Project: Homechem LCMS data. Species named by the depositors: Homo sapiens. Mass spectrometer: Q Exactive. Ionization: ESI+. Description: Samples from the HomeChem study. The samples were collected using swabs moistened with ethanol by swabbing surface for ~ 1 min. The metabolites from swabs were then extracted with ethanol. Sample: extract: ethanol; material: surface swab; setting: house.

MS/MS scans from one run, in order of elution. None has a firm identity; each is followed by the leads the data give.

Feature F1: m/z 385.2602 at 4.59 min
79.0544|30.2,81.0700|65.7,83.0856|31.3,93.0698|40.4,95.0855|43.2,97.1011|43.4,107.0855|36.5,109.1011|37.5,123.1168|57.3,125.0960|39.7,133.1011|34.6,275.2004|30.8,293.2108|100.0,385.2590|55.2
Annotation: Tentative composition C21H37O6+.
Assigned peaks: 79.0544 C6H7+; 81.0700 C6H9+; 83.0856 C6H11+; 93.0698 C7H9+; 95.0855 C7H11+; 97.1011 C7H13+; 107.0855 C8H11+; 109.1011 C8H13+; 123.1168 C9H15+; 275.2004 C18H27O2+; 293.2108 C18H29O3+; 385.2590 C21H37O6+ precursor

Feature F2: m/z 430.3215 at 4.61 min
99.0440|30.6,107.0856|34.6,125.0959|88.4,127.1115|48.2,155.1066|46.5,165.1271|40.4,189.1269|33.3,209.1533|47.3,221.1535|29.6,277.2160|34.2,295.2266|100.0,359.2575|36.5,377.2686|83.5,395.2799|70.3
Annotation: By mass alone: 165.1271 C11H17O+, 155.1066 C9H15O2+, 127.1115 C8H15O+, 107.0856 C8H11+, 99.0440 C5H7O2+.

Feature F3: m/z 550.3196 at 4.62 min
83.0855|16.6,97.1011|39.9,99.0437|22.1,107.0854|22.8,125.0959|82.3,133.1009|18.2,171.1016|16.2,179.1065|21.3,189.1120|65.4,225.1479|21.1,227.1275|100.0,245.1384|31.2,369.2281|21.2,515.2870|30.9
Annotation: Ion C26H48NO11+, likely [M+NH4]+ of C26H44O11; structure open. This scan alone may not settle the call.
Assigned peaks: 83.0855 C6H11+; 97.1011 C7H13+; 99.0437 C5H7O2+; 107.0854 C8H11+; 171.1016 C9H15O3+; 179.1065 C11H15O2+; 189.1120 C9H17O4+; 225.1479 C13H21O3+; 227.1275 C12H19O4+; 245.1384 C12H21O5+; 369.2281 C20H33O6+; 515.2870 C26H43O10+

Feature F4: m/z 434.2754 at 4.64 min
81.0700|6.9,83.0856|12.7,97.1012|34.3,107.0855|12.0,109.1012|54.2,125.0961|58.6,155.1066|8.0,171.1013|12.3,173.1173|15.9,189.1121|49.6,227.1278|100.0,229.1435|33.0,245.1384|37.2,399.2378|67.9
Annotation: Ion C21H40NO8+, likely [M+NH4]+ of C21H36O8; structure open.
Assigned peaks: 81.0700 C6H9+; 83.0856 C6H11+; 97.1012 C7H13+; 107.0855 C8H11+; 109.1012 C8H13+; 155.1066 C9H15O2+; 171.1013 C9H15O3+; 173.1173 C9H17O3+; 189.1121 C9H17O4+; 227.1278 C12H19O4+; 229.1435 C12H21O4+; 245.1384 C12H21O5+; 399.2378 C21H35O7+

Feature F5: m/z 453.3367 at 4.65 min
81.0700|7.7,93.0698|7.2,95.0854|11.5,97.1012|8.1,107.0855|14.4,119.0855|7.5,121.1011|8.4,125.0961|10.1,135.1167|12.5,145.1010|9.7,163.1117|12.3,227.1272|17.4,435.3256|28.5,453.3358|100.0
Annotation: Tentative composition C30H45O3+.
Assigned peaks: 81.0700 C6H9+; 93.0698 C7H9+; 95.0854 C7H11+; 97.1012 C7H13+; 107.0855 C8H11+; 119.0855 C9H11+; 135.1167 C10H15+; 145.1010 C11H13+; 163.1117 C11H15O+; 435.3256 C30H43O2+; 453.3358 C30H45O3+ precursor

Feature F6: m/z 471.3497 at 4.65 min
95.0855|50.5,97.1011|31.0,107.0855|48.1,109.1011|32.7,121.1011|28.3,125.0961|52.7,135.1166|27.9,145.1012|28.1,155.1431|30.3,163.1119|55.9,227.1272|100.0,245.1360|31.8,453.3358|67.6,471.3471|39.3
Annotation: By mass alone: 163.1119 C11H15O+, 155.1431 C10H19O+, 145.1012 C11H13+, 135.1166 C10H15+, 109.1011 C8H13+, 107.0855 C8H11+, 97.1011 C7H13+, 95.0855 C7H11+.

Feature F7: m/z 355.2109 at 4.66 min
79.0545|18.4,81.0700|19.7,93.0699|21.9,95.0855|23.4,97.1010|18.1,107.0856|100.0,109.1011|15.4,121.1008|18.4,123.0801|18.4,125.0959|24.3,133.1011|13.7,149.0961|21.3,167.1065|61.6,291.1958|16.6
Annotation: Ion C19H31O6+, likely [M+H]+ of C19H30O6; structure open.
Assigned peaks: 79.0545 C6H7+; 81.0700 C6H9+; 93.0699 C7H9+; 95.0855 C7H11+; 97.1010 C7H13+; 107.0856 C8H11+; 109.1011 C8H13+; 149.0961 C10H13O+; 167.1065 C10H15O2+; 291.1958 C18H27O3+

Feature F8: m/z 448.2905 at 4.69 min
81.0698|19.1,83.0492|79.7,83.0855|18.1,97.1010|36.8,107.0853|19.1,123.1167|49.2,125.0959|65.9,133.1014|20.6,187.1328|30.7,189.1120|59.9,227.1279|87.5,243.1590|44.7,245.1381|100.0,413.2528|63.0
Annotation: Tentative composition C22H42NO8+.
Assigned peaks: 81.0698 C6H9+; 83.0492 C5H7O+; 83.0855 C6H11+; 97.1010 C7H13+; 107.0853 C8H11+; 123.1167 C9H15+; 187.1328 C10H19O3+; 189.1120 C9H17O4+; 227.1279 C12H19O4+; 243.1590 C13H23O4+; 245.1381 C12H21O5+; 413.2528 C22H37O7+

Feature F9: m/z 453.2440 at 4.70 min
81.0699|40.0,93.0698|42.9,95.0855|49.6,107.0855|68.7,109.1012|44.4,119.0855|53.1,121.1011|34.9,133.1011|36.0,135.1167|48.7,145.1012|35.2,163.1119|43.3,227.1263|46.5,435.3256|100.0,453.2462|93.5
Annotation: Ion formula C22H38NaO8+; adduct and structure open. This ion alone may not settle the call.
Assigned peaks: 81.0699 C6H9+; 93.0698 C7H9+; 95.0855 C7H11+; 107.0855 C8H11+; 109.1012 C8H13+; 119.0855 C9H11+; 135.1167 C10H15+; 145.1012 C11H13+; 163.1119 C11H15O+; 453.2462 C22H38NaO8+ precursor

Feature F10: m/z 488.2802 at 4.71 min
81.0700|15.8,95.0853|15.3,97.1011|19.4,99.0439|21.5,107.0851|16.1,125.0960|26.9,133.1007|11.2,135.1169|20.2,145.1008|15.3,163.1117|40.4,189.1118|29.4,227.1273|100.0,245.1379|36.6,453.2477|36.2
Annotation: By mass alone: 163.1117 C11H15O+, 145.1008 C11H13+, 135.1169 C10H15+, 107.0851 C8H11+, 99.0439 C5H7O2+, 97.1011 C7H13+, 95.0853 C7H11+, 81.0700 C6H9+.

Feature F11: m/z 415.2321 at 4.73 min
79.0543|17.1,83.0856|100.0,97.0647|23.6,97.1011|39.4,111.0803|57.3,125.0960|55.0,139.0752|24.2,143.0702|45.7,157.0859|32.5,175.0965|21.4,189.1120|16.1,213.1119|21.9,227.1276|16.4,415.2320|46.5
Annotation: Tentative composition C21H35O8+.
Assigned peaks: 79.0543 C6H7+; 83.0856 C6H11+; 97.0647 C6H9O+; 97.1011 C7H13+; 111.0803 C7H11O+; 139.0752 C8H11O2+; 143.0702 C7H11O3+; 157.0859 C8H13O3+; 175.0965 C8H15O4+; 189.1120 C9H17O4+; 213.1119 C11H17O4+; 227.1276 C12H19O4+; 415.2320 C21H35O8+ precursor

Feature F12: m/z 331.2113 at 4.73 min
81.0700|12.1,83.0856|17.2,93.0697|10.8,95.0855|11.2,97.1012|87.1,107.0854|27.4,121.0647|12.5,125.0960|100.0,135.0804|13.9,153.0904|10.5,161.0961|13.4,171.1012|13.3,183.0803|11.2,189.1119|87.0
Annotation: Ion C17H31O6+, likely [M+H]+ of C17H30O6; structure open.
Assigned peaks: 81.0700 C6H9+; 83.0856 C6H11+; 93.0697 C7H9+; 95.0855 C7H11+; 97.1012 C7H13+; 107.0854 C8H11+; 121.0647 C8H9O+; 153.0904 C9H13O2+; 161.0961 C11H13O+; 171.1012 C9H15O3+; 189.1119 C9H17O4+

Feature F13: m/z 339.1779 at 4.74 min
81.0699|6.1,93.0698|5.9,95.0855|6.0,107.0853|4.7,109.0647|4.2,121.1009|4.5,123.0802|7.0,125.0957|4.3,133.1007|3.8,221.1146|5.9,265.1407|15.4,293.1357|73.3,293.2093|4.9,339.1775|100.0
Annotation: Tentative composition C16H28NaO6+. This ion alone may not settle the call.
Assigned peaks: 81.0699 C6H9+; 93.0698 C7H9+; 95.0855 C7H11+; 107.0853 C8H11+; 109.0647 C7H9O+; 221.1146 C11H18NaO3+; 265.1407 C13H22NaO4+; 293.1357 C14H22NaO5+; 339.1775 C16H28NaO6+ precursor

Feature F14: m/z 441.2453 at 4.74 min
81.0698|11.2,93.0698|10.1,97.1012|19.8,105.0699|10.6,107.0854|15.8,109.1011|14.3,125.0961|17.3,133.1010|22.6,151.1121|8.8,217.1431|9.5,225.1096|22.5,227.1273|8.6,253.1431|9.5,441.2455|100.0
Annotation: Candidate ion formulas, none certain: C21H38NaO8+ (score 0.53, explains 100%). If right, neutral C21H38O8, [M+Na]+. Assuming C21H38NaO8+: main product ions: 253.1431 C14H21O4+, 227.1273 C12H19O4+, 225.1096 C10H18NaO4+, 217.1431 C11H21O4+, 151.1121 C10H15O+, 109.1011 C8H13+, 107.0854 C8H11+, 105.0699 C8H9+, 97.1012 C7H13+, 93.0698 C7H9+, 81.0698 C6H9+.

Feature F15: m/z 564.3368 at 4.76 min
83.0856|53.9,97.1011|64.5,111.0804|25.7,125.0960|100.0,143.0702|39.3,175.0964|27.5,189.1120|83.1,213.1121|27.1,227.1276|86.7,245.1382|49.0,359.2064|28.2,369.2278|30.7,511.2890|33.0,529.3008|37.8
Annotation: Tentative composition C27H50NO11+.
Assigned peaks: 83.0856 C6H11+; 97.1011 C7H13+; 111.0804 C7H11O+; 143.0702 C7H11O3+; 175.0964 C8H15O4+; 189.1120 C9H17O4+; 213.1121 C11H17O4+; 227.1276 C12H19O4+; 245.1382 C12H21O5+; 359.2064 C18H31O7+; 369.2278 C20H33O6+; 511.2890 C27H43O9+; 529.3008 C27H45O10+

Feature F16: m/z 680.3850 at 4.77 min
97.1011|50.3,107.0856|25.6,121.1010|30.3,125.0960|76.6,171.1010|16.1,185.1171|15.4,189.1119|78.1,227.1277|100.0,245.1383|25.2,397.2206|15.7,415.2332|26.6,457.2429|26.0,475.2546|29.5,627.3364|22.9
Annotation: Tentative composition C32H58NO14+.
Assigned peaks: 97.1011 C7H13+; 107.0856 C8H11+; 171.1010 C9H15O3+; 185.1171 C10H17O3+; 189.1119 C9H17O4+; 227.1277 C12H19O4+; 245.1383 C12H21O5+; 397.2206 C21H33O7+; 415.2332 C21H35O8+; 457.2429 C23H37O9+; 475.2546 C23H39O10+; 627.3364 C32H51O12+

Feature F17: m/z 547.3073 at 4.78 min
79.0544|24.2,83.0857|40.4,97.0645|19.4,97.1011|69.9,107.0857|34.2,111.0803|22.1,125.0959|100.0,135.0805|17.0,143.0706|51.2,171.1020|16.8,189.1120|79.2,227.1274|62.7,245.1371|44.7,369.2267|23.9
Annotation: By mass alone: 171.1020 C9H15O3+, 143.0706 C7H11O3+, 111.0803 C7H11O+, 107.0857 C8H11+, 97.1011 C7H13+, 97.0645 C6H9O+, 83.0857 C6H11+, 79.0544 C6H7+. Candidate ion formulas, none certain: C31H47O6S+ (score 0.18, explains 91%).

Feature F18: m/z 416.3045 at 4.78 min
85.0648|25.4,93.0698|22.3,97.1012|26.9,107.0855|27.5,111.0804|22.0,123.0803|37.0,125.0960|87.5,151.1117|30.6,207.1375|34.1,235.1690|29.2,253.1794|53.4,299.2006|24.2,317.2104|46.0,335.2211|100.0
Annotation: By mass alone: 151.1117 C10H15O+, 111.0804 C7H11O+, 107.0855 C8H11+, 97.1012 C7H13+, 93.0698 C7H9+, 85.0648 C5H9O+.

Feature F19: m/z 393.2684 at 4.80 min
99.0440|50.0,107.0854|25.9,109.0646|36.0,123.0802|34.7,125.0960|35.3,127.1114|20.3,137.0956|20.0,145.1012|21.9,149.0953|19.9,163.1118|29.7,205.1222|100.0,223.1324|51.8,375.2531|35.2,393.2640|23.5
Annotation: By mass alone: 163.1118 C11H15O+, 145.1012 C11H13+, 127.1114 C8H15O+, 109.0646 C7H9O+, 107.0854 C8H11+, 99.0440 C5H7O2+.

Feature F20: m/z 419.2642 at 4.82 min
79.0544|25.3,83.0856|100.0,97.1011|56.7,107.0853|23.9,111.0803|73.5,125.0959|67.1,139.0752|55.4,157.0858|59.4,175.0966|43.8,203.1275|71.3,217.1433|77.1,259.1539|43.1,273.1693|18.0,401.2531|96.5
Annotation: Tentative composition C21H39O8+.
Assigned peaks: 79.0544 C6H7+; 83.0856 C6H11+; 97.1011 C7H13+; 107.0853 C8H11+; 111.0803 C7H11O+; 139.0752 C8H11O2+; 157.0858 C8H13O3+; 175.0966 C8H15O4+; 203.1275 C10H19O4+; 217.1433 C11H21O4+; 259.1539 C13H23O5+; 273.1693 C14H25O5+; 401.2531 C21H37O7+

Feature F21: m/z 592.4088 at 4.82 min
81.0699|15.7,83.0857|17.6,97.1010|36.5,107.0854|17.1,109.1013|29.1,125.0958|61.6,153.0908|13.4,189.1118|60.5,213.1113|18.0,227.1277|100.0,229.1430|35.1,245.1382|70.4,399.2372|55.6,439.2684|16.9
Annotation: By mass alone: 109.1013 C8H13+, 107.0854 C8H11+, 97.1010 C7H13+, 83.0857 C6H11+, 81.0699 C6H9+.

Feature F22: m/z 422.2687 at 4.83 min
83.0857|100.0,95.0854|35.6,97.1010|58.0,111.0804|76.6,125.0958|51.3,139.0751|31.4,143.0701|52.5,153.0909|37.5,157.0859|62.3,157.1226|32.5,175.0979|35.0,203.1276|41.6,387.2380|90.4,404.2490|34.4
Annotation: By mass alone: 157.1226 C9H17O2+, 157.0859 C8H13O3+, 143.0701 C7H11O3+, 111.0804 C7H11O+, 97.1010 C7H13+, 95.0854 C7H11+, 83.0857 C6H11+.

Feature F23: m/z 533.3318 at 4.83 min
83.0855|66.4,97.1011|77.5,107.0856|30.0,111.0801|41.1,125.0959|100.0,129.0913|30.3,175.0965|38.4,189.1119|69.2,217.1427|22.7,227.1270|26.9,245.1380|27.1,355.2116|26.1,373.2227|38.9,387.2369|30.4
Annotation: Tentative composition C27H49O10+.
Assigned peaks: 83.0855 C6H11+; 97.1011 C7H13+; 107.0856 C8H11+; 111.0801 C7H11O+; 129.0913 C7H13O2+; 175.0965 C8H15O4+; 189.1119 C9H17O4+; 217.1427 C11H21O4+; 227.1270 C12H19O4+; 245.1380 C12H21O5+; 355.2116 C19H31O6+; 373.2227 C19H33O7+; 387.2369 C20H35O7+

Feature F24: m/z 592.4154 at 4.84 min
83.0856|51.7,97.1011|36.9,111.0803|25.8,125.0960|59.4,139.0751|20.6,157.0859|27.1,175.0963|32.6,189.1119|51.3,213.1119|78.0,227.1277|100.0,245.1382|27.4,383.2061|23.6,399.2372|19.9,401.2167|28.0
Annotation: By mass alone: 157.0859 C8H13O3+, 111.0803 C7H11O+, 97.1011 C7H13+, 83.0856 C6H11+.

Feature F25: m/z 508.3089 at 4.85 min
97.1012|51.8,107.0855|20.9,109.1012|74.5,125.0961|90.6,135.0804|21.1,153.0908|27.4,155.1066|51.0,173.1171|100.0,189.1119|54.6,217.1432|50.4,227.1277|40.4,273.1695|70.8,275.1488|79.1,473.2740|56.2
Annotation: Ion C24H46NO10+, likely [M+NH4]+ of C24H42O10; structure open.
Assigned peaks: 97.1012 C7H13+; 107.0855 C8H11+; 109.1012 C8H13+; 153.0908 C9H13O2+; 155.1066 C9H15O2+; 173.1171 C9H17O3+; 189.1119 C9H17O4+; 217.1432 C11H21O4+; 227.1277 C12H19O4+; 273.1695 C14H25O5+; 275.1488 C13H23O6+; 473.2740 C24H41O9+

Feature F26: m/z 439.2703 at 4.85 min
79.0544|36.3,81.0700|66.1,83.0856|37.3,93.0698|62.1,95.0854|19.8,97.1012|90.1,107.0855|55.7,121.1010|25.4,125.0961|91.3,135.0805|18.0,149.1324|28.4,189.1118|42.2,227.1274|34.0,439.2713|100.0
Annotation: Tentative composition C24H39O7+.
Assigned peaks: 79.0544 C6H7+; 81.0700 C6H9+; 83.0856 C6H11+; 93.0698 C7H9+; 95.0854 C7H11+; 97.1012 C7H13+; 107.0855 C8H11+; 149.1324 C11H17+; 189.1118 C9H17O4+; 227.1274 C12H19O4+; 439.2713 C24H39O7+ precursor

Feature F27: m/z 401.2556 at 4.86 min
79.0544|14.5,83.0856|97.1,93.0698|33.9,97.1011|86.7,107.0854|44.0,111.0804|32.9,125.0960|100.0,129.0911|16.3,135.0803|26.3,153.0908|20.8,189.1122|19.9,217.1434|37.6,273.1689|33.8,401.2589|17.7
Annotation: By mass alone: 129.0911 C7H13O2+, 111.0804 C7H11O+, 107.0854 C8H11+, 97.1011 C7H13+, 93.0698 C7H9+, 83.0856 C6H11+, 79.0544 C6H7+. Candidate ion formulas, none certain: C20H38N2O4P+ (score 0.15, explains 92%).

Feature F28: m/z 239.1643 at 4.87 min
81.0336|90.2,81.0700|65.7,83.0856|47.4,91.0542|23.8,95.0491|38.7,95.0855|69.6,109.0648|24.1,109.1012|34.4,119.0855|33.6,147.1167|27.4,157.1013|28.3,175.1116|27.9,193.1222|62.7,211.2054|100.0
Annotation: Ion C14H23O3+, likely [M+H]+ of C14H22O3; structure open.
Chance of each structure for C14H22O3 [M+H]+: CCOC(=O)CCCCCCCc1ccco1 (in silico), p=0.13; ethyl 7-(2-oxocyclopent-3-en-1-yl)heptanoate, CCOC(=O)CCCCCCC1CC=CC1=O, p=0.03; something else, p=0.84
Assigned peaks: 81.0336 C5H5O+; 81.0700 C6H9+; 83.0856 C6H11+; 91.0542 C7H7+; 95.0491 C6H7O+; 95.0855 C7H11+; 109.0648 C7H9O+; 109.1012 C8H13+; 119.0855 C9H11+; 147.1167 C11H15+; 157.1013 C12H13+; 175.1116 C12H15O+; 193.1222 C12H17O2+

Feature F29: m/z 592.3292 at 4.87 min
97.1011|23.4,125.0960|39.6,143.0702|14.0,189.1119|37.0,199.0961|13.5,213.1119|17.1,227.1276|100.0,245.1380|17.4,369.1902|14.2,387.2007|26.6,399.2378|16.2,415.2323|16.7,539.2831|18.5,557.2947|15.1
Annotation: Tentative composition C28H50NO12+.
Assigned peaks: 97.1011 C7H13+; 143.0702 C7H11O3+; 189.1119 C9H17O4+; 199.0961 C10H15O4+; 213.1119 C11H17O4+; 227.1276 C12H19O4+; 245.1380 C12H21O5+; 369.1902 C19H29O7+; 387.2007 C19H31O8+; 399.2378 C21H35O7+; 415.2323 C21H35O8+; 539.2831 C28H43O10+; 557.2947 C28H45O11+
